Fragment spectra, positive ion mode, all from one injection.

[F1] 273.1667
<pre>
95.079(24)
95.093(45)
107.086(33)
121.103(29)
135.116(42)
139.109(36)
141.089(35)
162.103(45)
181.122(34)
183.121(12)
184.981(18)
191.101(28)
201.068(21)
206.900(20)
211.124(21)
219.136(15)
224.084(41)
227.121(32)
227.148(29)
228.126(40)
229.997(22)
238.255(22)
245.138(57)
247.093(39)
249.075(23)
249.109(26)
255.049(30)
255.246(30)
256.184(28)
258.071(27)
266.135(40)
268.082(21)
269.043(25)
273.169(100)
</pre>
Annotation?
Losses from the precursor: 3 H2O to 219.136. Small ions: 135.116 C10H15+, 107.086 C8H11+. Eluted at 4.5 min.

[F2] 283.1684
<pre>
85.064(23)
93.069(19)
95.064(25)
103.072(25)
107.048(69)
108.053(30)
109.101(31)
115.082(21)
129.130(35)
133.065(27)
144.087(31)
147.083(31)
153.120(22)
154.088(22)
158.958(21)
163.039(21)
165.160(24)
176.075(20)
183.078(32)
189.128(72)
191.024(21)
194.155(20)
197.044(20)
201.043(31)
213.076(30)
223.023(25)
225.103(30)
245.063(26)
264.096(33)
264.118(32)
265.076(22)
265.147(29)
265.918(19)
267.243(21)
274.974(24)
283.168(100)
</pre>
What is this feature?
Main product ions: 133.065 C9H9O+, 109.101 C8H13+, 107.048 C7H7O+, 85.064 C5H9O+. Best ion formula, uncertain: C19H23O2+. Much of the strong signal is not assigned to this ion. Eluted at 4.5 min.

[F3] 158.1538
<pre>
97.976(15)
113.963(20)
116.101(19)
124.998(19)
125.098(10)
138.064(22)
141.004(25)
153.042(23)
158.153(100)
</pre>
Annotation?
Best ion formula, uncertain: C9H20NO+. Much of the strong signal is not assigned to this ion. Eluted at 4.5 min.

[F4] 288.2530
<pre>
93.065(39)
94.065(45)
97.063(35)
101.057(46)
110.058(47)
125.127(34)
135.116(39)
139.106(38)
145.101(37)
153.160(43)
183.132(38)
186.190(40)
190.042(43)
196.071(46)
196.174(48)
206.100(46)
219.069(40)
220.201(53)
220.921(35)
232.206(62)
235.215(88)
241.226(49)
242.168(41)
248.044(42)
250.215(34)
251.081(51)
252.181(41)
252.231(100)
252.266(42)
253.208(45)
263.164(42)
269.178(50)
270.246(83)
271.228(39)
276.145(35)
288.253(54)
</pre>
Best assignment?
Losses from the precursor: 2 H2O to 252.231. Fragment formulas: 252.231 C16H30NO+, 145.101 C11H13+, 135.116 C10H15+, 94.065 C6H8N+. The ion is C16H34NO3+. Much of the strong signal is not assigned to this ion. Eluted at 4.6 min.

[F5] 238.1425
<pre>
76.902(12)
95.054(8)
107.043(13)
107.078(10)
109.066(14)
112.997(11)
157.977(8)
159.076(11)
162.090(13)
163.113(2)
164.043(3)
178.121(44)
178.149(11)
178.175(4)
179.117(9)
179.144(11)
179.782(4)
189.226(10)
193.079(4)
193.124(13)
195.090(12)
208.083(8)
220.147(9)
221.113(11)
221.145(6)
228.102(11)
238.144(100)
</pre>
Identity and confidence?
Losses from the precursor: C2H4O2 to 178.121. C13H20NO3+; most likely C13H19NO3 as [M+H]+. No structure assigned. Eluted at 4.6 min.

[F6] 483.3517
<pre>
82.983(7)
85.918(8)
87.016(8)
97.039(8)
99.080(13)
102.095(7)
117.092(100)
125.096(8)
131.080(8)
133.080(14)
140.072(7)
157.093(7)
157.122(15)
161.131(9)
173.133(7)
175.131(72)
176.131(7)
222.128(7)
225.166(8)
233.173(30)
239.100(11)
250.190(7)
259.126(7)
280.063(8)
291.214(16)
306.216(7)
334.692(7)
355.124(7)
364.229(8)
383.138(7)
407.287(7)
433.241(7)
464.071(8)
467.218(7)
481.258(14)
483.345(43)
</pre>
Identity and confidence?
Main product ions: 175.131 C9H19O3+, 117.092 C6H13O2+. Likely PPG (8), CC(O)COC(C)COC(C)COC(C)COC(C)COC(C)COC(C)COC(C)CO (C24H50O9, [M+H]+). Class: Organooxygen compounds. Eluted at 4.6 min.
Ranked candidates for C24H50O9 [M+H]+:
  PPG (8), CC(O)COC(C)COC(C)COC(C)COC(C)COC(C)COC(C)COC(C)CO: 0.80
  CC(O)COC(C)COC(C)COC(C)COCC(C)OCC(C)OCC(C)OCC(C)O: 0.06
  other: 0.14

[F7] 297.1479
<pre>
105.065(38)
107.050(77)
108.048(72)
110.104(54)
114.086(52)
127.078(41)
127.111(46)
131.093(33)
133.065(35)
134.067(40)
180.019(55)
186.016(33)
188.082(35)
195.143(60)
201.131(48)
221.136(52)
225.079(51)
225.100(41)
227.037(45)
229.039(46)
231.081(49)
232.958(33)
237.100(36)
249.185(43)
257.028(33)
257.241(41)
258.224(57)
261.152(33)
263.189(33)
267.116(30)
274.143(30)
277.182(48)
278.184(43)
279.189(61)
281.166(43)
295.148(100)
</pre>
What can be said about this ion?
Best ion formula, uncertain: C19H21O3+. This scan alone may not settle the call. Much of the strong signal is not assigned to this ion. Eluted at 4.6 min.

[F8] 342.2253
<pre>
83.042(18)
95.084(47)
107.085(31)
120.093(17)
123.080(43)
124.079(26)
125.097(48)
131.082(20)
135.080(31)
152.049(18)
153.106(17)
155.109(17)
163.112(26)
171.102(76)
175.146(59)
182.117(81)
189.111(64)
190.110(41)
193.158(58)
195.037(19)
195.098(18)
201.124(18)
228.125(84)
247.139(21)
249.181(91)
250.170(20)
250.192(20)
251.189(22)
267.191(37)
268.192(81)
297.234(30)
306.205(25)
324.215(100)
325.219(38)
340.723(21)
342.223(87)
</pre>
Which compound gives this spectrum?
Losses from the precursor: H2O to 324.215, 2 H2O to 306.205. Small ions: 163.112 C11H15O+, 107.085 C8H11+. Eluted at 4.6 min.

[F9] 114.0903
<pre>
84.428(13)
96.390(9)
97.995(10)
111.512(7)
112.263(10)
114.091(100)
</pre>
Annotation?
Best ion formula, uncertain: C6H12NO+. This scan alone may not settle the call. Eluted at 4.6 min.

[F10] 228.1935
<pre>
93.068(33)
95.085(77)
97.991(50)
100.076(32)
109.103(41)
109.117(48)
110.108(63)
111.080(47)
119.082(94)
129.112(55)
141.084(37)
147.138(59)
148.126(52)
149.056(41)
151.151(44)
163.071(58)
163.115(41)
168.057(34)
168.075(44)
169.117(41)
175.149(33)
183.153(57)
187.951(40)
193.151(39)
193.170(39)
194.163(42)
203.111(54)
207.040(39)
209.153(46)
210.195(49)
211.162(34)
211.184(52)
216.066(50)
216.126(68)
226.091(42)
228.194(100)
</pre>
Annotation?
The ion is C13H26NO2+. This scan alone may not settle the call. Much of the strong signal is not assigned to this ion. Eluted at 4.6 min.

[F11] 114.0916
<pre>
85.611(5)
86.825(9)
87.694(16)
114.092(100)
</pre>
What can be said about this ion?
The ion is C6H12NO+. This scan alone may not settle the call. Eluted at 4.7 min.

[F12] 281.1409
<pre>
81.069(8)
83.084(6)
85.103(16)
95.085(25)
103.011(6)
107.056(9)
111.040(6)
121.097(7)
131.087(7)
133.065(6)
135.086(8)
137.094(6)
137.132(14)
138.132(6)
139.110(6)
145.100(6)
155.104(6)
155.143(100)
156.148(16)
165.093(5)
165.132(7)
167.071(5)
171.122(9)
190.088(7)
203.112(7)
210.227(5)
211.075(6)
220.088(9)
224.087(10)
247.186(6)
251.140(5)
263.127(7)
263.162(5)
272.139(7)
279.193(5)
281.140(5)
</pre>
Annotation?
Fragment formulas: 155.143 C10H19O+, 137.132 C10H17+, 95.085 C7H11+, 81.069 C6H9+. Best ion formula, uncertain: C12H25O5S+. Eluted at 4.7 min.
Ranked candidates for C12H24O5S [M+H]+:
  2-decanoyloxyethanesulfonic acid, CCCCCCCCCC(=O)OCCS(=O)(=O)O: 0.09
  2-(5-ethyl-6-methylheptanoyl)oxyethanesulfonic acid, CCC(CCCC(=O)OCCS(=O)(=O)O)C(C)C: 0.05
  2-hydroxyethylsulfonyl decanoate, CCCCCCCCCC(=O)OS(=O)(=O)CCO: 0.03
  other: 0.83

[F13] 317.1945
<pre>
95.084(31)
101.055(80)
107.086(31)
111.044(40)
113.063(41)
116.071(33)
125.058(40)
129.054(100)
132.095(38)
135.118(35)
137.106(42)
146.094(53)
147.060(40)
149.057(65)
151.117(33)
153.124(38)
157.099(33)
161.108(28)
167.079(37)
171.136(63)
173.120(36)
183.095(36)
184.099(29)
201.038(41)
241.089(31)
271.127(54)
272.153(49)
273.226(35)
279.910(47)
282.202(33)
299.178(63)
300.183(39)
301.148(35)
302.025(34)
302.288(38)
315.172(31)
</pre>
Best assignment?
Losses from the precursor: C6H10O4 to 171.136. Fragments: 129.054 C6H9O3+, 111.044 C6H7O2+, 95.084 C7H11+. Best ion formula, uncertain: C16H29O6+. Much of the strong signal is not assigned to this ion. Eluted at 4.7 min.

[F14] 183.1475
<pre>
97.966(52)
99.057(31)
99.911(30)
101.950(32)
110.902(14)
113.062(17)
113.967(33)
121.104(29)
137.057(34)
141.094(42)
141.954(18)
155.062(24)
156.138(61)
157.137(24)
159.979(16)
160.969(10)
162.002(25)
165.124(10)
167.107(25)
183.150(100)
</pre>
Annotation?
Best ion formula, uncertain: C10H19N2O+. The call may need more than this one scan. Much of the strong signal is not assigned to this ion. Eluted at 4.8 min.

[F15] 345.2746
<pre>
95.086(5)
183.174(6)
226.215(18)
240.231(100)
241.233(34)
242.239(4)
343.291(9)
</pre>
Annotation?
Best ion formula, uncertain: C18H37N2O4+. This scan alone may not settle the call. Eluted at 4.8 min.
Ranked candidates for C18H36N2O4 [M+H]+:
  CCCCCCCCCCCC(=O)NCCN(CCO)CC(=O)O: 0.12
  other: 0.88

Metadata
Organism or sample type: Homo sapiens
MS platform: maXis
Study design: Forensic study of skin chemistry from swabs of volunteers' hands (fingers and palm) and of their personal objects such as phones, keys and wallets. Samples come from many healthy volunteers, analysed by LC-MS/MS.
Material: skin swab, thumb
Extract: ethanol-water (1:1)
Method: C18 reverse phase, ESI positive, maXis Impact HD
Clinical group: healthy
Title: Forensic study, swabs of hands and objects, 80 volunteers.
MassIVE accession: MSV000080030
